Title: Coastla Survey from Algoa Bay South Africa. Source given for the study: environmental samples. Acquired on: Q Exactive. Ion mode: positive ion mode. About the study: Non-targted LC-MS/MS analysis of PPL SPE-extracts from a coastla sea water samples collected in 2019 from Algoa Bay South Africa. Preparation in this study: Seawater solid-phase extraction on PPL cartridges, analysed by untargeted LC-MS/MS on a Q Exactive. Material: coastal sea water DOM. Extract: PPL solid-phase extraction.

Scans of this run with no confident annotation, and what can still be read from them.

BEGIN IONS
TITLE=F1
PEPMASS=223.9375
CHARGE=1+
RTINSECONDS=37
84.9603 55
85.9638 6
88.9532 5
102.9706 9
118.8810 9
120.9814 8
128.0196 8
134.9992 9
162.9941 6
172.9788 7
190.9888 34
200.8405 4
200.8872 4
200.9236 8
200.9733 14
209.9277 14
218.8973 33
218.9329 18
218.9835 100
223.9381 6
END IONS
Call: Likely inorganic or metal-containing ion.

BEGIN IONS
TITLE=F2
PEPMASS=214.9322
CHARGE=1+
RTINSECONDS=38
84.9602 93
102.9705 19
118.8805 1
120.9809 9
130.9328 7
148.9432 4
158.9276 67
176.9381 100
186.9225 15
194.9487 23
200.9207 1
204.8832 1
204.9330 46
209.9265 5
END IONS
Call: Likely inorganic or metal-containing ion.

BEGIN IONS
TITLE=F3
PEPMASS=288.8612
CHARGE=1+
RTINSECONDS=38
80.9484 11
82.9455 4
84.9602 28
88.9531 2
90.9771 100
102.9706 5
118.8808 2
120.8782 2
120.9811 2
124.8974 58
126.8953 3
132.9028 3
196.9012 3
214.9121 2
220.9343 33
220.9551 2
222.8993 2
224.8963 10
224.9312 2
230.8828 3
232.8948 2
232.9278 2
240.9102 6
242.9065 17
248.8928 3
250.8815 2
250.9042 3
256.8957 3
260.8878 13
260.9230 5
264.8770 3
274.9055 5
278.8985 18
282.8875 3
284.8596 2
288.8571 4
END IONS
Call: Likely inorganic or metal-containing ion.

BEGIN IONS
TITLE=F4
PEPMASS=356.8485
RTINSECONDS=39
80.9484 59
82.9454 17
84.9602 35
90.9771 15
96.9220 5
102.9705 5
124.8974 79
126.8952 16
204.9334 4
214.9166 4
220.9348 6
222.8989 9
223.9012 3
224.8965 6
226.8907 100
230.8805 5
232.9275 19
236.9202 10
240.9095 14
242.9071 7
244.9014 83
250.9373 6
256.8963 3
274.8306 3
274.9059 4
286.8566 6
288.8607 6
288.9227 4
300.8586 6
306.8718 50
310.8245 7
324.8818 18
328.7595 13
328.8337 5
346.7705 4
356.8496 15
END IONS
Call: Likely inorganic or metal-containing ion.

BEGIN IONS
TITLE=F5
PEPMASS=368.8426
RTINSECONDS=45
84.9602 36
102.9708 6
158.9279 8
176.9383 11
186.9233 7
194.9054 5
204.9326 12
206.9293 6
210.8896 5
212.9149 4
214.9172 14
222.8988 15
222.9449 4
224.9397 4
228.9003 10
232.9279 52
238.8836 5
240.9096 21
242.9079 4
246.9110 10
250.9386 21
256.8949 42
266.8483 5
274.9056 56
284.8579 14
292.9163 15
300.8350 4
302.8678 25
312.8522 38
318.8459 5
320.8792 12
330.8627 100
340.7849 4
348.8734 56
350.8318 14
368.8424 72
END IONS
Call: Likely inorganic or metal-containing ion.

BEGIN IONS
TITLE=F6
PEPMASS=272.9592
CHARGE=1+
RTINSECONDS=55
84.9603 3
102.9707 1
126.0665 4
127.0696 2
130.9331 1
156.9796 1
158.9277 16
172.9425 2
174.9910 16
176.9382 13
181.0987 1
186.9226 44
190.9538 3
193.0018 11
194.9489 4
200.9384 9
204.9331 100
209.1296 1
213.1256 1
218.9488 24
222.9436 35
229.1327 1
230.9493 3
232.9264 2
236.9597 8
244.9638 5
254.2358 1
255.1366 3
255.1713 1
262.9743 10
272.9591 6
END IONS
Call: Likely inorganic or metal-containing ion.

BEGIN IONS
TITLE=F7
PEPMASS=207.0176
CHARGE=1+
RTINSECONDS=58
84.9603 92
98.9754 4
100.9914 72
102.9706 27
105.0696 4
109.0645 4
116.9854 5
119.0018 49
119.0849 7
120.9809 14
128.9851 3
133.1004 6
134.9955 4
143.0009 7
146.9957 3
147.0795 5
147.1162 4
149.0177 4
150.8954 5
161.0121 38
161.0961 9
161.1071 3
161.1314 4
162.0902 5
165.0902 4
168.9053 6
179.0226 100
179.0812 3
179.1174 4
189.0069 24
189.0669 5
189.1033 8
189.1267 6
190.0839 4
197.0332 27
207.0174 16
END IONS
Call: Reads as calcium adduct ion (CaC5H11O6+).

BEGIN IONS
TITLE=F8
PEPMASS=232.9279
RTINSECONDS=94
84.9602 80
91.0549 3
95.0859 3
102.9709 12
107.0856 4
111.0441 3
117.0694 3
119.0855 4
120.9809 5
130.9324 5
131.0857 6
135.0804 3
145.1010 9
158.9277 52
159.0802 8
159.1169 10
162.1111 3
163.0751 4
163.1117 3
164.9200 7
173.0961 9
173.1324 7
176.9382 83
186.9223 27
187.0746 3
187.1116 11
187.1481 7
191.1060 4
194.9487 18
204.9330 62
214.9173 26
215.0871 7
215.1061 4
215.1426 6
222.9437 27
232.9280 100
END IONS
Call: Likely inorganic or metal-containing ion.

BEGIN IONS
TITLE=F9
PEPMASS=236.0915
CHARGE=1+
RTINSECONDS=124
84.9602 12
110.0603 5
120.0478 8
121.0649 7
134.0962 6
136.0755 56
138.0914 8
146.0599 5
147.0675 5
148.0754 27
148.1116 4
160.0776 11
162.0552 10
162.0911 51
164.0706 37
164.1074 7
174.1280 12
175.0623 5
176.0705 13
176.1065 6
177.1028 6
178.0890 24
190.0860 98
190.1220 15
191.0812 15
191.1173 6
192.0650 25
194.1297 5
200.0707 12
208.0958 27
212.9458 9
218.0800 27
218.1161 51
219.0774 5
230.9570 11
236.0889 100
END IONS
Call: Ion C12H14NO4+, likely [M+H]+ of C12H13NO4; structure open.
Fragment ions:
  110.0603: C6H8NO+
  121.0649: C8H9O+
  134.0962: C9H12N+
  136.0755: C8H10NO+
  138.0914: C8H12NO+ (C4H2O3 lost)
  146.0599: C9H8NO+ (C3H6O3 lost)
  148.0754: C9H10NO+ (C3H4O3 lost)
  148.1116: C10H14N+ (C2O4 lost)
  162.0552: C9H8NO2+ (C3H6O2 lost)
  162.0911: C10H12NO+ (C2H2O3 lost)
  164.0706: C9H10NO2+ (C3H4O2 lost)
  164.1074: C10H14NO+ (C2O3 lost)
  176.0705: C10H10NO2+ (C2H4O2 lost)
  190.0860: C11H12NO2+ (CH2O2 lost)
  192.0650: C10H10NO3+ (C2H4O lost)
  200.0707: C12H10NO2+ (2 H2O lost)
Structure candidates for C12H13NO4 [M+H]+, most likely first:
  4-(4-methoxy-2-methylanilino)-4-oxobut-2-enoic acid, COc1ccc(NC(=O)C=CC(=O)O)c(C)c1 (0.29)
  something else (0.71)

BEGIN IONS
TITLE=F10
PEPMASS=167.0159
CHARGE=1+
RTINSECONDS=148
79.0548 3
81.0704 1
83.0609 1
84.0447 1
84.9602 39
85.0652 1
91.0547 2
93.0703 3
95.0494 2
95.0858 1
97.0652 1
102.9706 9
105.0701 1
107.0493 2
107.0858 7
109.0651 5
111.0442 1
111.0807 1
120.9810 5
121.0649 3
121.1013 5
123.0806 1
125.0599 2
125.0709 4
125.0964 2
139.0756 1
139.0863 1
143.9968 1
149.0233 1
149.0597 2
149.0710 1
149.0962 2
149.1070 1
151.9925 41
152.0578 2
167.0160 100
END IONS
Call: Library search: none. No formula scored well. Low-mass fragments fit 91.0547 C7H7+, 79.0548 C6H7+.

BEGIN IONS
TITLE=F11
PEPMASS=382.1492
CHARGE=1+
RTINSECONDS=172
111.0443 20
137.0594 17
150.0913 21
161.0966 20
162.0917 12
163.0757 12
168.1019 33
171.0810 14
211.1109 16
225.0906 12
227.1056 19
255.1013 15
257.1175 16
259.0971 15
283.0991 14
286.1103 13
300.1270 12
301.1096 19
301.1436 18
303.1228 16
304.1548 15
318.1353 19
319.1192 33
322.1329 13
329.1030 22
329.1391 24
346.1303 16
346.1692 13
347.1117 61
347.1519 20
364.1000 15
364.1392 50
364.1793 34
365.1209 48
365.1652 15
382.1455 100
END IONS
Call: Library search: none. No formula scored well. Mass differences fit H2O to 364.1392, 2 H2O to 346.1303, CH2O2 + H2O to 318.1353. Low-mass fragments fit 150.0913 C9H12NO+, 111.0443 C6H7O2+.

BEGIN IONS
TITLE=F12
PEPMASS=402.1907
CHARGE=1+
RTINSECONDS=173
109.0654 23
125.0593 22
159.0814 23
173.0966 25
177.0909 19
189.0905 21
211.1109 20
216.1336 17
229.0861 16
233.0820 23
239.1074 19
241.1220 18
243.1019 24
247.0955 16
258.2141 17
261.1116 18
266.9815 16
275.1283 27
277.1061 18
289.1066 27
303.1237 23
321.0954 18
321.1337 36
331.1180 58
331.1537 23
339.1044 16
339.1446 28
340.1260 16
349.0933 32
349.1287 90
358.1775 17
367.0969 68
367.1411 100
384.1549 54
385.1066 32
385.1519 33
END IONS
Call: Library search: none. No formula scored well. Low-mass fragments fit 109.0654 C7H9O+.

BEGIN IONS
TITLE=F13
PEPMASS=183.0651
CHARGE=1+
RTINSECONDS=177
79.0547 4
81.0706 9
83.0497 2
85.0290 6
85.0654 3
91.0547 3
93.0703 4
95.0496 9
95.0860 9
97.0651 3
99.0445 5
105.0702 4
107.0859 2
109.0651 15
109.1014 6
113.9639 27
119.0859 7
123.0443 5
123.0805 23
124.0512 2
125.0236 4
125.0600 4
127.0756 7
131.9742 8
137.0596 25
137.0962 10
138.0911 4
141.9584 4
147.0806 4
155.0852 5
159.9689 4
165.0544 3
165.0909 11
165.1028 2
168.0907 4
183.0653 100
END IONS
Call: Ion C9H11O4+, likely [M+H]+ of C9H10O4; structure open.
Fragment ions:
  79.0547: C6H7+
  81.0706: C6H9+
  83.0497: C5H7O+
  85.0290: C4H5O2+ (C5H6O2 lost)
  85.0654: C5H9O+ (C4H2O3 lost)
  91.0547: C7H7+ (C2H4O4 lost)
  93.0703: C7H9+ (C2H2O4 lost)
  95.0496: C6H7O+ (C3H4O3 lost)
  95.0860: C7H11+ (C2O4 lost)
  97.0651: C6H9O+ (C3H2O3 lost)
  99.0445: C5H7O2+ (C4H4O2 lost)
  105.0702: C8H9+ (CH2O4 lost)
  109.0651: C7H9O+ (C2H2O3 lost)
  123.0443: C7H7O2+ (C2H4O2 lost)
  125.0236: C6H5O3+ (C3H6O lost)
  125.0600: C7H9O2+ (C2H2O2 lost)
  127.0756: C7H11O2+ (C2O2 lost)
  137.0596: C8H9O2+ (CH2O2 lost)
  165.0544: C9H9O3+ (H2O lost)
  183.0653: C9H11O4+ precursor

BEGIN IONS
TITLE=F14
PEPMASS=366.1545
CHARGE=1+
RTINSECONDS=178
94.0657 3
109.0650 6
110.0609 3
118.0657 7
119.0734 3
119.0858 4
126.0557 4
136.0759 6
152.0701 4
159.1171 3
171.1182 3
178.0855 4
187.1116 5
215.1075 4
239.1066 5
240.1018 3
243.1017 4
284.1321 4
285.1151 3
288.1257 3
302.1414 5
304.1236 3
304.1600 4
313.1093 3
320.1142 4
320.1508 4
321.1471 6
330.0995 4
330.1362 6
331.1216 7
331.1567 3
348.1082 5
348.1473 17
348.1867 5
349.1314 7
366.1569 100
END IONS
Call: Ion formula probably C18H24NO7+. This spectrum alone may not be enough to confirm it.

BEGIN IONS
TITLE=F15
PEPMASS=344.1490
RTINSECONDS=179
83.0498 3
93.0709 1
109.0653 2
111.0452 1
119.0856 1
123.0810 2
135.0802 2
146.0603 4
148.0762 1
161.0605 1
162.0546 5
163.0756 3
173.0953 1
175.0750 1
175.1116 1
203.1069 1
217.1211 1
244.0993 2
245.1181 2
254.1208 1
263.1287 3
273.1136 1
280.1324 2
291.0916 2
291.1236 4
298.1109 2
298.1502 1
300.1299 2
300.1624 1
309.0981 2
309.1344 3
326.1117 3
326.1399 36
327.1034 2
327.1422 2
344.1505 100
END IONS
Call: Ion formula probably C19H22NO5+.
Fragment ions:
  83.0498: C5H7O+
  109.0653: C7H9O+
  123.0810: C8H11O+
  146.0603: C9H8NO+
  162.0546: C9H8NO2+
  163.0756: C10H11O2+
  175.0750: C11H11O2+
  245.1181: C15H17O3+ (C4H5NO2 lost)
  263.1287: C15H19O4+ (C4H3NO lost)
  291.1236: C16H19O5+ (C3H3N lost)
  326.1399: C19H20NO4+ (H2O lost)
  344.1505: C19H22NO5+ precursor
